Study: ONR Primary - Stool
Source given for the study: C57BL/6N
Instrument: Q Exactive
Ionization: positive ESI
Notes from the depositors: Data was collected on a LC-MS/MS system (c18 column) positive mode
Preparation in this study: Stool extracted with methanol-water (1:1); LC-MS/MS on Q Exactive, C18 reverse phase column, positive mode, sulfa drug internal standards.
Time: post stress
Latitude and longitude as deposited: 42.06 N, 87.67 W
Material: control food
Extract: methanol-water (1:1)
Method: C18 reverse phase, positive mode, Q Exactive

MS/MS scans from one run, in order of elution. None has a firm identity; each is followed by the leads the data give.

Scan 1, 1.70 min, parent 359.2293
60.0560 215 / 70.0654 228 [C4H8N+] / 72.0809 70 [C4H10N+] / 84.0808 33 [C5H10N+] / 86.0966 79 [C5H12N+] / 112.0869 41 [C5H10N3+] / 114.1027 85 [C5H12N3+] / 116.0708 96 [C5H10NO2+] / 129.1021 18 [C6H13N2O+] / 130.0974 138 [C5H12N3O+] / 158.0927 83 [C6H12N3O2+] / 238.1797 53 [C14H24NO2+ (loss of C2H7N3O3)] / 254.1749 452 [C14H24NO3+ (loss of C2H7N3O2)] / 256.1908 115 [C14H26NO3+ (loss of C2H5N3O2)] / 300.1793 71 / 306.1804 18 [C16H24N3O3+ (loss of 2 H2O + NH3)] / 324.1917 97 [C16H26N3O4+ (loss of H2O + NH3)] / 342.2026 63 [C16H28N3O5+ (loss of NH3)] / 359.2285 999 [precursor]
Assignment: Likely formula C16H30N4O5 ([M+H]+, ion C16H31N4O5+). A better scan would help confirm this. Confidence 0.70.
Chance of each structure for C16H30N4O5 [M+H]+: Gln-Leu-Val, CC(C)CC(NC(=O)C(N)CCC(N)=O)C(=O)NC(C(=O)O)C(C)C, p=8% | Gln-Ile-Val, CCC(C)C(NC(=O)C(N)CCC(N)=O)C(=O)NC(C(=O)O)C(C)C, p=5% | something else, p=87%

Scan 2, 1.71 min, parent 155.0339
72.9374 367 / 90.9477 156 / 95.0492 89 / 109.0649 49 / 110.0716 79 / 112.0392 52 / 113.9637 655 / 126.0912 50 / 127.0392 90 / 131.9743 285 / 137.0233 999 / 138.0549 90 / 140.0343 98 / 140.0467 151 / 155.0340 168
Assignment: [M+H]+ of C7H6O4; a weak lead is 2,5-dihydroxybenzoic acid, O=C(O)c1cc(O)ccc1O or something close to it. Some main peaks are unassigned, so the spectrum may be mixed.

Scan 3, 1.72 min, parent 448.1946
70.0654 102 [C4H8N+] / 72.0810 182 [C4H10N+] / 86.0964 91 [C5H12N+] / 103.0801 41 / 130.0856 43 [C6H12NO2+] / 259.1187 999 / 260.1218 52 / 301.1409 87 [C14H17N6O2+ (loss of C5H9NO4)] / 302.1241 460 [C14H16N5O3+ (loss of C5H10N2O3)] / 406.1724 62 [C18H24N5O6+ (loss of CH2N2)] / 413.4893 46 / 448.1945 789 [precursor]
Assignment: [M+H]+ of C19H25N7O6; best candidate, uncertain: NC1=NC2NCC(CNc3ccc(C(=O)NC(CCC(=O)O)C(=O)O)cc3)NC2C(=O)N1. Class: Carboxylic acids and derivatives. Confidence 0.55.
Chance of each structure for C19H25N7O6 [M+H]+: NC1=NC2NCC(CNc3ccc(C(=O)NC(CCC(=O)O)C(=O)O)cc3)NC2C(=O)N1, p=55% | something else, p=45%

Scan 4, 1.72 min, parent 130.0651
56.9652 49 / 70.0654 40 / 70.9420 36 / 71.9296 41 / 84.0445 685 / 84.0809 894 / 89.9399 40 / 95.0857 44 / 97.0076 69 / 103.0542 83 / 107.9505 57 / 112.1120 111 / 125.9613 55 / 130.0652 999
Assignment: Ion formula probably C9H8N+. This spectrum alone may not be enough to confirm it. Some main peaks are unassigned, so the spectrum may be mixed.

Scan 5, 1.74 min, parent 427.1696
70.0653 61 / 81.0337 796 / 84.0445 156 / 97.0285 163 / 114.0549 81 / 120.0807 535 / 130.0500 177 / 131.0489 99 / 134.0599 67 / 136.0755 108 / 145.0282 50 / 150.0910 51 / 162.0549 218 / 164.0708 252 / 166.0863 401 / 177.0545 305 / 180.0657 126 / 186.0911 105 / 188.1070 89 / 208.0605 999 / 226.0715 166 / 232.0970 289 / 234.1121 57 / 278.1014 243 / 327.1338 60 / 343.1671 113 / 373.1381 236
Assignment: Neutral losses: 3 H2O to 373.1381. By mass alone: 136.0755 C8H10NO+, 130.0500 C5H8NO3+, 120.0807 C8H10N+, 114.0549 C5H8NO2+, 97.0285 C5H5O2+, 84.0445 C4H6NO+, 81.0337 C5H5O+, 70.0653 C4H8N+. Possible markers: 120.0807 (phenylalanine immonium), 84.0445 (glutamate or glutamine fragment). Tentative formulas, best first: C19H27N2O9+ (97% of fragment height). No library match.

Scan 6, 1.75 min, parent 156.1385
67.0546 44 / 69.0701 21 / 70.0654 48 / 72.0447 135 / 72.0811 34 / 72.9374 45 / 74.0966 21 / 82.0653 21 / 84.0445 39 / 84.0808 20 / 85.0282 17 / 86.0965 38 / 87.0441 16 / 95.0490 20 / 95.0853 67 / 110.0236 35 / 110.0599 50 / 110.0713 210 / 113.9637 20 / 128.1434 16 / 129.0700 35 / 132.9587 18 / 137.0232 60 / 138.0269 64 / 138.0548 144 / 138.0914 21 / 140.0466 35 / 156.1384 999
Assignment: Ion formula probably C9H18NO+. May be an in-source fragment.

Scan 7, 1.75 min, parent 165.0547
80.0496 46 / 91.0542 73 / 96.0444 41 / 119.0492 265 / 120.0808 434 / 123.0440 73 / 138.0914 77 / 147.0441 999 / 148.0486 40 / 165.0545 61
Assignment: Neutral losses: H2O to 147.0441, CH2O2 to 119.0492. By mass alone: 123.0440 C7H7O2+, 91.0542 C7H7+. Formula: undetermined. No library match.

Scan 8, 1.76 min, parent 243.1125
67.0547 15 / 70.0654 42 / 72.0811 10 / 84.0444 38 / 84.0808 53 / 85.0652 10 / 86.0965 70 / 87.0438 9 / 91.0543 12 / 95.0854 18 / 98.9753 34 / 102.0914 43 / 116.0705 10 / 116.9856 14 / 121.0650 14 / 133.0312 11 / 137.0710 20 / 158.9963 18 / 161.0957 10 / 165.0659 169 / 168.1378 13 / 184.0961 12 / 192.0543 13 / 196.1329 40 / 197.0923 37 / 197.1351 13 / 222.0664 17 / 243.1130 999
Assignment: Neutral losses: C6H6 to 165.0659. Tentative formulas, best first: C14H15N2O2+ (62% of fragment height). Assuming C14H15N2O2+: assigned ions: 165.0659 C8H9N2O2+, 161.0957 C11H13O+, 137.0710 C7H9N2O+, 121.0650 C8H9O+, 116.0705 C5H10NO2+, 95.0854 C7H11+, 91.0543 C7H7+, 87.0438 C4H7O2+, 85.0652 C5H9O+, 84.0808 C5H10N+, 84.0444 C4H6NO+, 72.0811 C4H10N+, 70.0654 C4H8N+, 67.0547 C5H7+. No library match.

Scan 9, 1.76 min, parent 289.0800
60.0557 58 / 70.0291 108 [C3H4NO+] / 70.0654 123 [C4H8N+] / 72.0812 114 / 84.0811 105 / 86.0964 82 / 99.0439 69 [C5H7O2+ (loss of C9H6N2O3)] / 104.9554 53 / 110.0713 100 / 121.0648 64 [C8H9O+ (loss of C6H4N2O4)] / 123.8621 65 / 124.1017 59 / 127.0394 113 [C6H7O3+ (loss of C8H6N2O2)] / 130.0650 60 [C9H8N+ (loss of C5H5NO5)] / 130.0865 153 / 146.0604 687 [C9H8NO+ (loss of C5H5NO4)] / 157.0765 624 [C10H9N2+ (loss of C4H4O5)] / 158.0602 508 [C10H8NO+ (loss of C4H5NO4)] / 159.0914 136 [C10H11N2+ (loss of C4H2O5)] / 174.0551 100 [C10H8NO2+ (loss of C4H5NO3)] / 178.1801 60 / 185.0702 65 [C11H9N2O+ (loss of C3H4O4)] / 203.0813 999 [C11H11N2O2+ (loss of C3H2O3)] / 225.0664 92 [C13H9N2O2+ (loss of CH2O2 + H2O)] / 245.0914 255 [C13H13N2O3+ (loss of CO2)] / 271.0712 226 [C14H11N2O4+ (loss of H2O)] / 289.0828 211 [precursor]
Assignment: Ion formula probably C14H13N2O5+. Confidence 0.69.

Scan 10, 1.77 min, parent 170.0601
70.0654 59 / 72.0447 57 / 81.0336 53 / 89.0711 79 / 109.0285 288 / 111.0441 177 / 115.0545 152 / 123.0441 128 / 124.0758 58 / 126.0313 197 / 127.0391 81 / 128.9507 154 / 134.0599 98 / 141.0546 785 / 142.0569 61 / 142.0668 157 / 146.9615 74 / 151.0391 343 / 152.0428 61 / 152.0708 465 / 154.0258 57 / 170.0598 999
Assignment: Composition C11H8NO+; not identified further. A better scan would help confirm this.

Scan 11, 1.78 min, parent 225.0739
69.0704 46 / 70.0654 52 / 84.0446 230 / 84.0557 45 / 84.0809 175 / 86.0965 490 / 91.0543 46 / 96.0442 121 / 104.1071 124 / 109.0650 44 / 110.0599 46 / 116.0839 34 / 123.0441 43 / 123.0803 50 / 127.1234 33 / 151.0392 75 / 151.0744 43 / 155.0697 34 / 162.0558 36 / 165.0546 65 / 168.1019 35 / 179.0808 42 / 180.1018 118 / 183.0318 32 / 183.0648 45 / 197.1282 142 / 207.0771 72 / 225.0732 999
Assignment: By mass alone: 123.0803 C8H11O+, 123.0441 C7H7O2+, 109.0650 C7H9O+, 96.0442 C5H6NO+, 91.0543 C7H7+, 84.0557 C3H6N3+, 84.0446 C4H6NO+, 70.0654 C4H8N+, 69.0704 C5H9+. Possible markers: 84.0446 (glutamate or glutamine fragment). Formula: undetermined. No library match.

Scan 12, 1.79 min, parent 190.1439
70.0655 40 [C4H8N+ (loss of C5H12O3)] / 88.0394 227 [C3H6NO2+ (loss of C6H14O)] / 93.0702 40 [C7H9+ (loss of C2H11NO3)] / 95.0855 322 [C7H11+ (loss of C2H9NO3)] / 109.1012 74 [C8H13+ (loss of CH7NO3)] / 112.1121 625 [C7H14N+ (loss of C2H6O3)] / 126.1278 92 [C8H16N+ (loss of CH2O2 + H2O)] / 130.1227 833 [C7H16NO+ (loss of C2H4O2)] / 137.0961 80 [C9H13O+ (loss of 2 H2O + NH3)] / 154.1227 78 [C9H16NO+ (loss of 2 H2O)] / 162.0550 999 / 163.0590 56 / 172.1333 318 [C9H18NO2+ (loss of H2O)] / 190.1442 142 [precursor]
Assignment: Likely formula C9H19NO3 ([M+H]+, ion C9H20NO3+). Class: Carboxylic acids and derivatives. Confidence 0.99.
Chance of each structure for C9H19NO3 [M+H]+: CCCCCC(O)C(N)CC(=O)O (in silico), p=12% | CCCCC(O)CC(N)CC(=O)O (in silico), p=5% | something else, p=83%

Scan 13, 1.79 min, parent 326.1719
70.0654 178 [C4H8N+] / 71.0858 55 [C5H11+] / 84.0808 53 [C5H10N+] / 95.0604 40 [C5H7N2+] / 110.0714 137 [C5H8N3+] / 136.0763 63 [C8H10NO+ (loss of C7H14N2O4)] / 181.0496 200 [C9H9O4+ (loss of C6H15N3O)] / 213.1232 58 [C10H17N2O3+ (loss of C5H7NO2)] / 253.1551 49 [C13H21N2O3+ (loss of C2H3NO2)] / 262.1554 75 [C14H20N3O2+ (loss of CH2O2 + H2O)] / 265.1547 59 [C14H21N2O3+ (loss of CH3NO2)] / 280.1653 999 [C14H22N3O3+ (loss of CH2O2)] / 281.1719 67 / 326.1707 736 [precursor]
Assignment: Ion formula probably C15H24N3O5+. Confidence 0.73.

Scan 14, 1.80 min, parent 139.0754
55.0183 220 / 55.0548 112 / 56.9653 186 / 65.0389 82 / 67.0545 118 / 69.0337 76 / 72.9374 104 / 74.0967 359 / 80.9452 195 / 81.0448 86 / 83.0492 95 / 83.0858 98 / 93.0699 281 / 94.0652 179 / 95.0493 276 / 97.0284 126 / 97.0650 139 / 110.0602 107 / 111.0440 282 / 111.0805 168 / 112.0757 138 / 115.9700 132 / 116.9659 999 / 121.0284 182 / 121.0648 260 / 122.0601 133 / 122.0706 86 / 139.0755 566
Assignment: Composition C8H11O2+; not identified further.

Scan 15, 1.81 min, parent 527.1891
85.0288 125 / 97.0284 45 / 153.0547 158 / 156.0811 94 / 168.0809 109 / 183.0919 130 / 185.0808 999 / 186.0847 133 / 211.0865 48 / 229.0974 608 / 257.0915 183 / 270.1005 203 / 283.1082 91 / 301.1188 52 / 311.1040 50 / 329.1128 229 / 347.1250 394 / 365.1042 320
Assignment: Neutral losses: C6H12O6 to 347.1250. By mass alone: 156.0811 C11H10N+, 153.0547 C8H9O3+, 85.0288 C4H5O2+. Formula: undetermined. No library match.

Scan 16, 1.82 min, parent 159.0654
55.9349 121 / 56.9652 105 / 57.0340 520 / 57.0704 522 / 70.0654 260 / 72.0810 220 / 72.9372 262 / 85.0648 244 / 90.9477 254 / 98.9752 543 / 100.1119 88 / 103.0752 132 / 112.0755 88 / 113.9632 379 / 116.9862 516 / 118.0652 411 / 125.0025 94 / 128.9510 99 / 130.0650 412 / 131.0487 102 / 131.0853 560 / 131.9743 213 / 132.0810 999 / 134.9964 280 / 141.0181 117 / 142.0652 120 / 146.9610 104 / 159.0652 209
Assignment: Neutral losses: C2H2O3 to 85.0648. By mass alone: 103.0752 C5H11O2+, 85.0648 C5H9O+, 57.0704 C4H9+, 57.0340 C3H5O+. Formula: undetermined. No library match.

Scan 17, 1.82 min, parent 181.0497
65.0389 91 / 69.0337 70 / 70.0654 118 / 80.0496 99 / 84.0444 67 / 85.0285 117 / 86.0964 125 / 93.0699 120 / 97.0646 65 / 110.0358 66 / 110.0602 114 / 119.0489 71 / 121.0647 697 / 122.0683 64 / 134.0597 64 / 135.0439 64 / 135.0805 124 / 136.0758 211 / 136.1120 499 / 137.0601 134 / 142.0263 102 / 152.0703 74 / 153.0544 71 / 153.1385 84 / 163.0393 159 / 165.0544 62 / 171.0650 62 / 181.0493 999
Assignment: Neutral losses: H2O to 163.0393, CO to 153.0544, CO2 to 137.0601. By mass alone: 153.0544 C8H9O3+, 137.0601 C8H9O2+, 121.0647 C8H9O+, 93.0699 C7H9+, 85.0285 C4H5O2+, 69.0337 C4H5O+, 65.0389 C5H5+. Formula: undetermined. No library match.

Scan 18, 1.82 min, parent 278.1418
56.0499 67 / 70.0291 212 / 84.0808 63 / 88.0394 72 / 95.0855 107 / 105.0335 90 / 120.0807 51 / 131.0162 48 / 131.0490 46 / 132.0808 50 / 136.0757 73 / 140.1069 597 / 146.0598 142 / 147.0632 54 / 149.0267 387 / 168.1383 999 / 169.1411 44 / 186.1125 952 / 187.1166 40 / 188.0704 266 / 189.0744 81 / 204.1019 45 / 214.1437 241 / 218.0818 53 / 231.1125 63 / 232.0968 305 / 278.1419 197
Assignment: By mass alone: 168.1383 C10H18NO+, 140.1069 C8H14NO+, 120.0807 C8H10N+, 95.0855 C7H11+, 88.0394 C3H6NO2+, 84.0808 C5H10N+, 70.0291 C3H4NO+, 56.0499 C3H6N+. Tentative formulas, best first: C12H24NO4S+ (76% of fragment height). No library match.

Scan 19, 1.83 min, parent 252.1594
72.0809 12 [C4H10N+ (loss of C10H12O3)] / 84.0806 27 [C5H10N+ (loss of C9H12O3)] / 86.0959 16 [C5H12N+ (loss of C9H10O3)] / 87.0440 31 [C4H7O2+ (loss of C10H15NO)] / 104.1067 14 [C5H14NO+ (loss of C9H8O2)] / 119.0734 16 [C8H9N+•] / 120.0806 13 [C8H10N+ (loss of C6H12O3)] / 146.0963 139 [C10H12N+ (loss of C4H10O3)] / 166.0862 30 [C9H12NO2+ (loss of C5H10O)] / 166.1227 82 [C10H16NO+ (loss of C4H6O2)] / 166.1355 14 / 180.1001 13 / 190.1228 90 [C12H16NO+ (loss of C2H6O2)] / 192.0876 28 / 192.1023 83 [C11H14NO2+ (loss of C3H8O)] / 206.1031 87 / 206.1200 156 / 233.0801 17 / 235.1435 17 / 252.1594 999 [precursor]
Assignment: Likely formula C14H21NO3 ([M+H]+, ion C14H22NO3+). Confidence 0.75.
